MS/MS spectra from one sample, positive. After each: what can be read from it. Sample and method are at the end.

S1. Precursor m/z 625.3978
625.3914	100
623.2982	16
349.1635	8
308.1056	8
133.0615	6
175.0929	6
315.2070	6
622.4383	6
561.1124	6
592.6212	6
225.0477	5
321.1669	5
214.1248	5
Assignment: Tentative composition C32H58NaO10+. This ion alone may not settle the call. tR 6.6 min.

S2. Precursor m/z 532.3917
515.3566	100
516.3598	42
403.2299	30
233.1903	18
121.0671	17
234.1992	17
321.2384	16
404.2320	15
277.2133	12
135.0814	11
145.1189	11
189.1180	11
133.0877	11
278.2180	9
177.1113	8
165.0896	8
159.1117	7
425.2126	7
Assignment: [M+NH4]+ of C28H50O8, probably CC(C)(C)CC(C)(C)c1ccc(OCCOCCOCCOCCOCCOCCOCCO)cc1. Class: Benzene and substituted derivatives. tR 6.9 min.
Structure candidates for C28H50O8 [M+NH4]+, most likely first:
CC(C)(C)CC(C)(C)c1ccc(OCCOCCOCCOCCOCCOCCOCCO)cc1 0.74
CCCCCC(C)(C)c1ccc(OCCOCCOCCOCCOCCOCCOCCO)cc1 0.04
not listed 0.22
Peaks:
515.3566 C28H51O8+ (loss of NH3)
404.2320 C19H34NO8+
403.2299 C20H35O8+ (piece *c1ccc(OCCOCCOCCOCCOCCOCCOCCO)cc1)
277.2133 C18H29O2+ (piece *CCOCCOc1ccc(C(C)(C)CC(C)(C)C)cc1)
233.1903 C16H25O+ (piece *CCOc1ccc(C(C)(C)CC(C)(C)C)cc1)
165.0896 C10H13O2+
135.0814 C9H11O+

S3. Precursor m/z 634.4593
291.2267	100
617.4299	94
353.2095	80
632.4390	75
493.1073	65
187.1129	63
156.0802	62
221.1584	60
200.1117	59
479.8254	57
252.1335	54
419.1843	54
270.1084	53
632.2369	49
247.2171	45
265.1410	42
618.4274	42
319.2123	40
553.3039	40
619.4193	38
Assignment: Tentative composition C33H64NO10+. This scan alone may not settle the call. tR 7.6 min.

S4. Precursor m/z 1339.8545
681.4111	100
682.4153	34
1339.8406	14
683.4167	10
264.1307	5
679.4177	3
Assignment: Composition C84H116NaO12+; not identified further. Some main peaks are unassigned, so the spectrum may be mixed. tR 9.5 min.

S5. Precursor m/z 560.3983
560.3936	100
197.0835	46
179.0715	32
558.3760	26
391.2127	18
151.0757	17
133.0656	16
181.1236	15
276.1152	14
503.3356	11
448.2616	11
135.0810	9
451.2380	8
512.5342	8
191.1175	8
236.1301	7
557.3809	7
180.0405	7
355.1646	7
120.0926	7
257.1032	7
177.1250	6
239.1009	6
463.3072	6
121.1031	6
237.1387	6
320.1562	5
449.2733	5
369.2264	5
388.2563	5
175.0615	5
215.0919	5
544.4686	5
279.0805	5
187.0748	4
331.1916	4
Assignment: Tentative composition C31H55NNaO6+. This scan alone may not settle the call. tR 11.1 min.
Peaks:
560.3936 C31H55NNaO6+ (precursor)
503.3356 C28H48NaO6+ (loss of C3H7N)
391.2127 C20H32NaO6+
331.1916 C18H28NaO4+
257.1032 C12H17O6+
236.1301 C13H18NO3+
215.0919 C10H15O5+
181.1236 C11H17O2+
179.0715 C10H11O3+
177.1250 C10H18NaO+
175.0615 C7H11O5+
151.0757 C9H11O2+
135.0810 C9H11O+
133.0656 C9H9O+
121.1031 C9H13+

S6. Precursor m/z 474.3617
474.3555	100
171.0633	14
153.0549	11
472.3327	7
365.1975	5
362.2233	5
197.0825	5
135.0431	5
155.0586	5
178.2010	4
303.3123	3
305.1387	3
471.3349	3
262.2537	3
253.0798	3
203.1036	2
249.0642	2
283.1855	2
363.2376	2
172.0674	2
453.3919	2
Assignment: Tentative composition C29H48NO4+. This scan alone may not settle the call. tR 11.3 min.

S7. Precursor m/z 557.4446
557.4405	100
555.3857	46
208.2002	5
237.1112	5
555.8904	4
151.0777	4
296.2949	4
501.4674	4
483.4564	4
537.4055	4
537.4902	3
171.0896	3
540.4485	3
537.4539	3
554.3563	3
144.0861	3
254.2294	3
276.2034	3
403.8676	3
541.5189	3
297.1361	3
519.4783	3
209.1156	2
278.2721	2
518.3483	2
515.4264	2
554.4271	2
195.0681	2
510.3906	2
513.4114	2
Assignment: Tentative composition C30H62NaO7+. This ion alone may not settle the call. tR 11.6 min.

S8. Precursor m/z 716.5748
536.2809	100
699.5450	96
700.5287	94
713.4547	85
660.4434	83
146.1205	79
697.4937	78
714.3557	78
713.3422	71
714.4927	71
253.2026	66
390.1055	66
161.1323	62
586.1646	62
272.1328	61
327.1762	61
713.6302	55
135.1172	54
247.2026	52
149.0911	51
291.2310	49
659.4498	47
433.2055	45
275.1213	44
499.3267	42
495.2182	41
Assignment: Tentative composition C40H78NO9+. This scan alone may not settle the call. tR 11.8 min.

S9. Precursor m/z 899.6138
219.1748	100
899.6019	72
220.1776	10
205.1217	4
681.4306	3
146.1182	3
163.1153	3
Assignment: Tentative composition C56H83O9+. tR 11.9 min.
Structure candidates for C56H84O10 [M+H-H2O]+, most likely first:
CC(C)(C)c1cc(CCC(=O)OCC(CO)(COC(=O)CCc2cc(C(C)(C)C)c(O)c(C(C)(C)C)c2)COC(=O)CCc2cc(C(C)(C)C)c(O)c(C(C)(C)C)c2)cc(C(C)(C)C)c1O 0.32
not listed 0.68
Peaks:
899.6019 C56H83O9+ (precursor)
219.1748 C15H23O+

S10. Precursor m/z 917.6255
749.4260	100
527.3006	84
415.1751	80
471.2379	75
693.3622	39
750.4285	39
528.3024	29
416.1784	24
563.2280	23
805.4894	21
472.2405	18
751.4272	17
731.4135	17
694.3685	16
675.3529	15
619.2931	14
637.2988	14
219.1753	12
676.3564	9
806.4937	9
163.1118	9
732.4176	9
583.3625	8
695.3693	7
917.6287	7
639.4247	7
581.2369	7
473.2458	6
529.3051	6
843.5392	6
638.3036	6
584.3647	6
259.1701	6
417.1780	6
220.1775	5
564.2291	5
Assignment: Tentatively CC(C)(C)c1cc(CCC(=O)OCC(CO)(COC(=O)CCc2cc(C(C)(C)C)c(O)c(C(C)(C)C)c2)COC(=O)CCc2cc(C(C)(C)C)c(O)c(C(C)(C)C)c2)cc(C(C)(C)C)c1O (C56H84O10, [M+H]+). tR 11.9 min.
Structure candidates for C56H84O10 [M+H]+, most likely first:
CC(C)(C)c1cc(CCC(=O)OCC(CO)(COC(=O)CCc2cc(C(C)(C)C)c(O)c(C(C)(C)C)c2)COC(=O)CCc2cc(C(C)(C)C)c(O)c(C(C)(C)C)c2)cc(C(C)(C)C)c1O 0.66
not listed 0.34
Peaks:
843.5392 C52H75O9+ (loss of C4H10O)
805.4894 C48H69O10+
749.4260 C44H61O10+
731.4135 C44H59O9+
693.3622 C40H53O10+
675.3529 C40H51O9+
639.4247 C39H59O7+
637.2988 C36H45O10+
619.2931 C36H43O9+
583.3625 C35H51O7+
581.2369 C32H37O10+
563.2280 C32H35O9+
527.3006 C31H43O7+
471.2379 C27H35O7+
415.1751 C23H27O7+
259.1701 C17H23O2+
219.1753 C15H23O+
163.1118 C11H15O+

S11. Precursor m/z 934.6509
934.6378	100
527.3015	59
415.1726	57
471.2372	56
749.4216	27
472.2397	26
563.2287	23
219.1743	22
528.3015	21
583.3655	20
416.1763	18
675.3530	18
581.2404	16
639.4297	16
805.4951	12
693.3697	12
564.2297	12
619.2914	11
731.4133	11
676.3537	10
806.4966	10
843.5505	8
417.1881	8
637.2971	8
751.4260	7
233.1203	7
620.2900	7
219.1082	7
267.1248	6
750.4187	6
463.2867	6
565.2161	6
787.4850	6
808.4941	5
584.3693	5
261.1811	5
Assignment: Tentative composition C56H88NO10+. This ion alone may not settle the call. tR 11.9 min.
Peaks:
934.6378 C56H88NO10+ (precursor)
808.4941 C47H70NO10+
805.4951 C48H69O10+
750.4187 C43H60NO10+
749.4216 C44H61O10+
693.3697 C40H53O10+
639.4297 C39H59O7+
637.2971 C36H45O10+
583.3655 C35H51O7+
581.2404 C32H37O10+
528.3015 C30H42NO7+
527.3015 C31H43O7+
267.1248 C14H19O5+
219.1743 C15H23O+

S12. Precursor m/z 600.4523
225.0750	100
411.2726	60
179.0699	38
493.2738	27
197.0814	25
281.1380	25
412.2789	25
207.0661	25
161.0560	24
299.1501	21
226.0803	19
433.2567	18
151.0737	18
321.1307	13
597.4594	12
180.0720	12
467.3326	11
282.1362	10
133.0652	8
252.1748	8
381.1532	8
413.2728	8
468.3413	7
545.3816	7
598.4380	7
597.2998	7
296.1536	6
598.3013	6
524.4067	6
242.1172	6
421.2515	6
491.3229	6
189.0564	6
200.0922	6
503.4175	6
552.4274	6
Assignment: Tentative composition C33H62NO8+. This ion alone may not settle the call. tR 12.0 min.
Peaks:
552.4274 C32H58NO6+ (loss of CH4O2)
467.3326 C27H47O6+
411.2726 C23H39O6+
299.1501 C15H23O6+
282.1362 C14H20NO5+
281.1380 C15H21O5+
252.1748 C18H22N+
242.1172 C15H16NO2+
225.0750 C11H13O5+
207.0661 C11H11O4+
200.0922 C9H14NO4+
197.0814 C10H13O4+
189.0564 C11H9O3+
179.0699 C10H11O3+
151.0737 C9H11O2+
133.0652 C9H9O+

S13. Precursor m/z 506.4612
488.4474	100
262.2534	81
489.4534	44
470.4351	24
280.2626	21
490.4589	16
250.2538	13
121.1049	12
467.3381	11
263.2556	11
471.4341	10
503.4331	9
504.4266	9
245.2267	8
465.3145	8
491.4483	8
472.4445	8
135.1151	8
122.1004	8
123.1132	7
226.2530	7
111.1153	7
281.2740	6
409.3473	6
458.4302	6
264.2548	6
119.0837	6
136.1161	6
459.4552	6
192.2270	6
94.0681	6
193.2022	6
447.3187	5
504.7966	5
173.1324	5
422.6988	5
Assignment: Tentatively the lipid Cer 32:3;O2 (C32H59NO3, [M+H]+). tR 12.3 min.
Peaks:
488.4474 C32H58NO2+ (loss of H2O)
470.4351 C32H56NO+ (loss of 2 H2O)
280.2626 C18H34NO+
262.2534 C18H32N+
250.2538 C17H32N+
245.2267 C18H29+
226.2530 C15H32N+
173.1324 C13H17+
135.1151 C10H15+
119.0837 C9H11+
111.1153 C8H15+

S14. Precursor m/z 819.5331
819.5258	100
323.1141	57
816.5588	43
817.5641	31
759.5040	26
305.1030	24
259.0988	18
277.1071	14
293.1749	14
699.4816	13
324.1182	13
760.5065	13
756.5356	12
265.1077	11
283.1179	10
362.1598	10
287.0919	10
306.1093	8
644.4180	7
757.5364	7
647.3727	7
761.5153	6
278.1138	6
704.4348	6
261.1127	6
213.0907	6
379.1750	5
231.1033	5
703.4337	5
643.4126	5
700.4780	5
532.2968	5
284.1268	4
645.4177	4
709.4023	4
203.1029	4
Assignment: Ion C44H76NaO12+, likely [M+Na]+ of C44H76O12; structure open. tR 12.6 min.
Peaks:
819.5258 C44H76NaO12+ (precursor)
703.4337 C38H64NaO10+
647.3727 C34H56NaO10+
259.0988 C15H15O4+
231.1033 C14H15O3+
203.1029 C11H16NaO2+

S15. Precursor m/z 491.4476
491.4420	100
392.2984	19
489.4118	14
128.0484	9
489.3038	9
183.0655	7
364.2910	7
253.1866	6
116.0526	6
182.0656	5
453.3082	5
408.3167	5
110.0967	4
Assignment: Tentative composition C32H59O3+. This ion alone may not settle the call. tR 12.7 min.

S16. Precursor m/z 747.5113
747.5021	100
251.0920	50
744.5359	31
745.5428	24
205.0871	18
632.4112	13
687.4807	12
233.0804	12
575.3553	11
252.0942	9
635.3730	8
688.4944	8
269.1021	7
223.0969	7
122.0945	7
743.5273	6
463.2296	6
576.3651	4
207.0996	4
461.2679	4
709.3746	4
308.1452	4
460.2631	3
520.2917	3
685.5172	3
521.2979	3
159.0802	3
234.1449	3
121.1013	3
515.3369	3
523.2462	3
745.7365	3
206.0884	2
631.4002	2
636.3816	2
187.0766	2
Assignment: Tentative composition C41H72NaO10+. tR 12.8 min.
Peaks:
747.5021 C41H72NaO10+ (precursor)
687.4807 C39H68NaO8+ (loss of C2H4O2)
635.3730 C33H56NaO10+
575.3553 C31H52NaO8+
523.2462 C25H40NaO10+
515.3369 C29H48NaO6+
463.2296 C23H36NaO8+
461.2679 C21H42NaO9+
223.0969 C12H15O4+
205.0871 C12H13O3+
187.0766 C12H11O2+
159.0802 C11H11O+
121.1013 C9H13+

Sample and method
Source: Cyanobacteria
MS platform: maXis
Preparation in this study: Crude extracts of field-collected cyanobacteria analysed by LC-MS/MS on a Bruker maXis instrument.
Method: maXis LC-MS/MS
Material: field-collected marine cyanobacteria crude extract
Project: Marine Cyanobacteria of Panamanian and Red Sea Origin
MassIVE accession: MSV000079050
